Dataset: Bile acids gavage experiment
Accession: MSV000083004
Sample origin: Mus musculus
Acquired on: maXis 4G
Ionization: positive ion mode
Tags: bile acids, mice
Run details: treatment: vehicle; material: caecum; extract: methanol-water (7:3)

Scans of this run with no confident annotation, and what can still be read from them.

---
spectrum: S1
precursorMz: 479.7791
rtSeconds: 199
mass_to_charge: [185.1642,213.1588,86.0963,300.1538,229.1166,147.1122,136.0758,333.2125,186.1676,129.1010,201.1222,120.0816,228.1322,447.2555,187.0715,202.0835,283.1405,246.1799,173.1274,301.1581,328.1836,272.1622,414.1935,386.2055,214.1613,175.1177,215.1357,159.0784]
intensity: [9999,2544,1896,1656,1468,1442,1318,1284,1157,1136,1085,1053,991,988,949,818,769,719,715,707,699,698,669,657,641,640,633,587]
Low-mass fragments fit 147.1122 C6H15N2O2+, 120.0816 C8H10N+, 86.0963 C5H12N+. Commonly read as 86.0963 (leucine or isoleucine immonium), though other structures fit.

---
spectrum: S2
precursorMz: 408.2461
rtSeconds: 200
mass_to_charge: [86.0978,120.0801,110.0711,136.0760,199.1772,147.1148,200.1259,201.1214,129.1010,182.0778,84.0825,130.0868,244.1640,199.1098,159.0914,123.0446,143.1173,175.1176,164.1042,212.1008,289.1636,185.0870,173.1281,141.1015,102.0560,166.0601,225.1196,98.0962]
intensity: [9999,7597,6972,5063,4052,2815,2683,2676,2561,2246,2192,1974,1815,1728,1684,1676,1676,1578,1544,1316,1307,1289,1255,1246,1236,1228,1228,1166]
Assigned ions: 182.0778 C4H12N3O5+, 159.0914 C10H11N2+, 136.0760 C8H10NO+, 130.0868 C6H12NO2+, 120.0801 C8H10N+, 110.0711 C5H8N3+. Best ion formula, uncertain: C21H34N3O5+.

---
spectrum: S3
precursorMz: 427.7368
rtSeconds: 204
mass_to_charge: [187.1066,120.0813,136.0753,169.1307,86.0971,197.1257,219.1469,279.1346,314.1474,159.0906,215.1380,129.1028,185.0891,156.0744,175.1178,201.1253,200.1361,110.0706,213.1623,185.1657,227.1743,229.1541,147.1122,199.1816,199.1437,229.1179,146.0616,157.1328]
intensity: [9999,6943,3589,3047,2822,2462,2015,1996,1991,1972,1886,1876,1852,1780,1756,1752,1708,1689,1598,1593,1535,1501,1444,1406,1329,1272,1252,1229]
Low-mass fragments fit 147.1122 C6H15N2O2+, 129.1028 C6H13N2O+, 120.0813 C8H10N+, 110.0706 C5H8N3+, 86.0971 C5H12N+. Commonly read as 120.0813 (phenylalanine immonium), 110.0706 (histidine immonium), 86.0971 (leucine or isoleucine immonium), though other structures fit.

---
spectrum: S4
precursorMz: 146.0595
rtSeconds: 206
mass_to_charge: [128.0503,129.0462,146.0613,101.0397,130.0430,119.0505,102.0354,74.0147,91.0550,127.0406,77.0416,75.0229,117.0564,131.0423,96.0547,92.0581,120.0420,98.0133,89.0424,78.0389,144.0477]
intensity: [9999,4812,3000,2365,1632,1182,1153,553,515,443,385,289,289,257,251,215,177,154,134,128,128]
The ion is C9H8NO+. This scan alone may not settle the call. (p = 0.98)

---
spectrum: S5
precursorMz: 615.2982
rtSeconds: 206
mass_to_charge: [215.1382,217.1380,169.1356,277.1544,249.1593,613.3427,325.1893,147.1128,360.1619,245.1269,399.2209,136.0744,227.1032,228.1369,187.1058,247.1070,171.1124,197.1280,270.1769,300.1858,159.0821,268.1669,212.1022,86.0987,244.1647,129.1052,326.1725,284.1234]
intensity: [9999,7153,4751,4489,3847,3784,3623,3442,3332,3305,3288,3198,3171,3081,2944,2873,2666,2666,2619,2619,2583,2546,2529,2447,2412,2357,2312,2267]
Low-mass fragments fit 147.1128 C6H15N2O2+.

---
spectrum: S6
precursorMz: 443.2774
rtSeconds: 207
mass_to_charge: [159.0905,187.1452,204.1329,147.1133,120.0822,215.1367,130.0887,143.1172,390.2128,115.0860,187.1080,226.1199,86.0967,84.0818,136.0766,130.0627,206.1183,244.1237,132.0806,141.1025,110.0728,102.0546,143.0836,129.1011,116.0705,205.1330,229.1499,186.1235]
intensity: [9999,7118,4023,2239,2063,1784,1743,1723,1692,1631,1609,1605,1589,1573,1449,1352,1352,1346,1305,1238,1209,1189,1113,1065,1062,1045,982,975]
Low-mass fragments fit 147.1133 C6H15N2O2+, 136.0766 C8H10NO+, 115.0860 C5H11N2O+, 86.0967 C5H12N+, 84.0818 C5H10N+. Commonly read as 86.0967 (leucine or isoleucine immonium), 84.0818 (lysine or pipecolate immonium), though other structures fit.

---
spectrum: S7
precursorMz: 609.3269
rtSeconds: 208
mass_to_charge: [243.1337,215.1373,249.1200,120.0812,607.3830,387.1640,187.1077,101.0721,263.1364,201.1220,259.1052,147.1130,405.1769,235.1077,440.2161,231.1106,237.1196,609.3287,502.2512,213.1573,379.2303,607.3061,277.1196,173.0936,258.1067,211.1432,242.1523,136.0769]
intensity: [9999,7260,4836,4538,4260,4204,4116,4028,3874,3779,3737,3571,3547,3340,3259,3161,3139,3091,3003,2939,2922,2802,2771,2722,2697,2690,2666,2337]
Low-mass fragments fit 147.1130 C6H15N2O2+, 120.0812 C8H10N+. Commonly read as 120.0812 (phenylalanine immonium), though other structures fit.

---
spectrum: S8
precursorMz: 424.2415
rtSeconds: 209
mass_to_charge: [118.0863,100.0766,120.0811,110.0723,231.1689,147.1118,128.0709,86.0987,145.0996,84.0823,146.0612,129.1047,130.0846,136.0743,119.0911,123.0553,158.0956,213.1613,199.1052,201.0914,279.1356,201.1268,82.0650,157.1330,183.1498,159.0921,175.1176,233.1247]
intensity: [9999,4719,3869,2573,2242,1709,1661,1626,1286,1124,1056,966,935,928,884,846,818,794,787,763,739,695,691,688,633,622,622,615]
Best ion formula, uncertain: C21H34N3O6+. (p = 0.52)

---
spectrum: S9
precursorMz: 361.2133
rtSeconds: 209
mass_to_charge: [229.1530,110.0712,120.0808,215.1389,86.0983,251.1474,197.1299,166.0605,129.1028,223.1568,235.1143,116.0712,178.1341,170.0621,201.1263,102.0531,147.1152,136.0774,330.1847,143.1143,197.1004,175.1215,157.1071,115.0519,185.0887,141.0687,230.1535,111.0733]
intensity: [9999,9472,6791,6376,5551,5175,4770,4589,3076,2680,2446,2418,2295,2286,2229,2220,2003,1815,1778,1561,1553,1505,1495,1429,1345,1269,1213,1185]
Low-mass fragments fit 129.1028 C6H13N2O+, 120.0808 C8H10N+, 116.0712 C5H10NO2+, 110.0712 C5H8N3+. Commonly read as 120.0808 (phenylalanine immonium), 110.0712 (histidine immonium), though other structures fit.

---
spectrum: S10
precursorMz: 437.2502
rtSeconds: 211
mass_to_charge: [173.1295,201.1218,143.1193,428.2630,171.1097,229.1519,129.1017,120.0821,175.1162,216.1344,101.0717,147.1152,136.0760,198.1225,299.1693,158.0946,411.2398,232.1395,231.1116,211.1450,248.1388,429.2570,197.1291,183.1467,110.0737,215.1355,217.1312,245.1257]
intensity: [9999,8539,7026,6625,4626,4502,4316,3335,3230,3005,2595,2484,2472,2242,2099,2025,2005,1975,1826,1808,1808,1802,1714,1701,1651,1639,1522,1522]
Low-mass fragments fit 136.0760 C8H10NO+, 101.0717 C4H9N2O+. Commonly read as 136.0760 (tyrosine immonium), though other structures fit.

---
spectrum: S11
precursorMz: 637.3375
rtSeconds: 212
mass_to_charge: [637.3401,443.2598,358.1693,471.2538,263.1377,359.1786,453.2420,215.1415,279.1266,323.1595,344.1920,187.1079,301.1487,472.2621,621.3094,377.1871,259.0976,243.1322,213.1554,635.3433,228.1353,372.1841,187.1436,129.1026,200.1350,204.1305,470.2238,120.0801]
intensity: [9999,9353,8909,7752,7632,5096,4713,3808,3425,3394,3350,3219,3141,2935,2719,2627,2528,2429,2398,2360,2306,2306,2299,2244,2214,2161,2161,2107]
Low-mass fragments fit 129.1026 C6H13N2O+, 120.0801 C8H10N+. Commonly read as 120.0801 (phenylalanine immonium), though other structures fit.

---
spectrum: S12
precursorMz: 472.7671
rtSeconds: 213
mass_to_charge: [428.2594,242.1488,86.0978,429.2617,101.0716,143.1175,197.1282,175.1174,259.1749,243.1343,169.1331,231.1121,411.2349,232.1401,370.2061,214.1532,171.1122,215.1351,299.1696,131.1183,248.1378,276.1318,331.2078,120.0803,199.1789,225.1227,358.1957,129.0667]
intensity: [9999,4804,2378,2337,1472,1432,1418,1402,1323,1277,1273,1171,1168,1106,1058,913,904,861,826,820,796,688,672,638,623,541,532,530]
Low-mass fragments fit 131.1183 C6H15N2O+, 120.0803 C8H10N+, 101.0716 C4H9N2O+.

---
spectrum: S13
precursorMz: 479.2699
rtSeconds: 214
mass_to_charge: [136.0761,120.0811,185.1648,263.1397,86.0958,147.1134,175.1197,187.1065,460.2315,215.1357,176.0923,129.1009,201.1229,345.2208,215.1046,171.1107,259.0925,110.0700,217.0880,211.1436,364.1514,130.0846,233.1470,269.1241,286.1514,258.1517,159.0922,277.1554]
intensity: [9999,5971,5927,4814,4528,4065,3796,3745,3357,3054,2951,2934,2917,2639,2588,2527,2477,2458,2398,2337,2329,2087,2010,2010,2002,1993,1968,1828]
Low-mass fragments fit 159.0922 C10H11N2+, 136.0761 C8H10NO+, 120.0811 C8H10N+, 86.0958 C5H12N+. Commonly read as 159.0922 (tryptophan immonium), 136.0761 (tyrosine immonium), 120.0811 (phenylalanine immonium), though other structures fit.

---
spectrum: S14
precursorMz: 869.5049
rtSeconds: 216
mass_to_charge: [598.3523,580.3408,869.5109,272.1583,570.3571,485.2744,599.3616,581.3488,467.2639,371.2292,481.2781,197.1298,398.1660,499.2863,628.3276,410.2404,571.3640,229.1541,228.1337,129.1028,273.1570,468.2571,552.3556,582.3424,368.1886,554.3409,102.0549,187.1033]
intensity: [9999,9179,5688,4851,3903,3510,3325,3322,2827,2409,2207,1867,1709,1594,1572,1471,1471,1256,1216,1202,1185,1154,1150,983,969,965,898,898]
Low-mass fragments fit 129.1028 C6H13N2O+, 102.0549 C4H8NO2+.

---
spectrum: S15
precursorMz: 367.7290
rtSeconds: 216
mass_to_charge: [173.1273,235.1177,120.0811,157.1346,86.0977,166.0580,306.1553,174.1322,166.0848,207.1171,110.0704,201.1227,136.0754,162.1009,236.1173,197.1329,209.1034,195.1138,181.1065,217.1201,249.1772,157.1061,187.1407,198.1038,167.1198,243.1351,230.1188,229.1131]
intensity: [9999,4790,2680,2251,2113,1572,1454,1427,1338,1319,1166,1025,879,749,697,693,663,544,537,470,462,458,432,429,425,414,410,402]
Low-mass fragments fit 157.1346 C8H17N2O+, 120.0811 C8H10N+. Commonly read as 120.0811 (phenylalanine immonium), though other structures fit.

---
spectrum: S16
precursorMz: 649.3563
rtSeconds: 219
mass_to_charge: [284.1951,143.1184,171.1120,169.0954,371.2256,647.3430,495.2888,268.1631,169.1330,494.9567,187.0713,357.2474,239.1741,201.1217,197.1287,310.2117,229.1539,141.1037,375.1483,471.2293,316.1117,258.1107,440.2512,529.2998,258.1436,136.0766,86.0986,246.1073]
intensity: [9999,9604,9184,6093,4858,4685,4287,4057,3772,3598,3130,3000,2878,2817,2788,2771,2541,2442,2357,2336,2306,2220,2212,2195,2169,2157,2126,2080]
Low-mass fragments fit 143.1184 C7H15N2O+, 136.0766 C8H10NO+. Commonly read as 136.0766 (tyrosine immonium), though other structures fit.

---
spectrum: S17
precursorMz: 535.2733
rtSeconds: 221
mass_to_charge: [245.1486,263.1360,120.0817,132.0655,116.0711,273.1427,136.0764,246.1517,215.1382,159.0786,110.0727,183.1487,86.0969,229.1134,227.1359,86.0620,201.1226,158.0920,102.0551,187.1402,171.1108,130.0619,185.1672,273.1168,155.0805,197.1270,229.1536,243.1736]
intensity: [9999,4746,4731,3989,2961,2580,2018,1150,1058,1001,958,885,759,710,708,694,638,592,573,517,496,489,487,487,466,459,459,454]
Best ion formula, uncertain: C26H39N4O8+. (p = 0.69)

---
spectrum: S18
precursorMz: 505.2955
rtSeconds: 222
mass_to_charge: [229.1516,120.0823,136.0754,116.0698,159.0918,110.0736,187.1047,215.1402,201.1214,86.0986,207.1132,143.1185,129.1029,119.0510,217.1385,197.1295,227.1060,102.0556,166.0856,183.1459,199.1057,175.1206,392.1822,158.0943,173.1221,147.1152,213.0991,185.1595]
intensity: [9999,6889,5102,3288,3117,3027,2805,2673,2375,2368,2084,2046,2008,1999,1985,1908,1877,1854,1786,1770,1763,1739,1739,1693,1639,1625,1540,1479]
Likely formula C26H40N4O6 ([M+H]+, ion C26H41N4O6+). This scan alone may not settle the call. (p = 0.77)

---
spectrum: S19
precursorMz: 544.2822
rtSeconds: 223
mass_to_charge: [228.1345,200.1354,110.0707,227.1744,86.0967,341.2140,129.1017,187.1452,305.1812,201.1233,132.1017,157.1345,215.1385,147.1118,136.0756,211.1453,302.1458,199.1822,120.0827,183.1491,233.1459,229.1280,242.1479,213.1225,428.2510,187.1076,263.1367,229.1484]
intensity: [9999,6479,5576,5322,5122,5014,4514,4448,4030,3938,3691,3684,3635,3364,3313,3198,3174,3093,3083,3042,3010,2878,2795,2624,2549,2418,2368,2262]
Low-mass fragments fit 157.1345 C8H17N2O+, 110.0707 C5H8N3+, 86.0967 C5H12N+. Commonly read as 110.0707 (histidine immonium), 86.0967 (leucine or isoleucine immonium), though other structures fit.
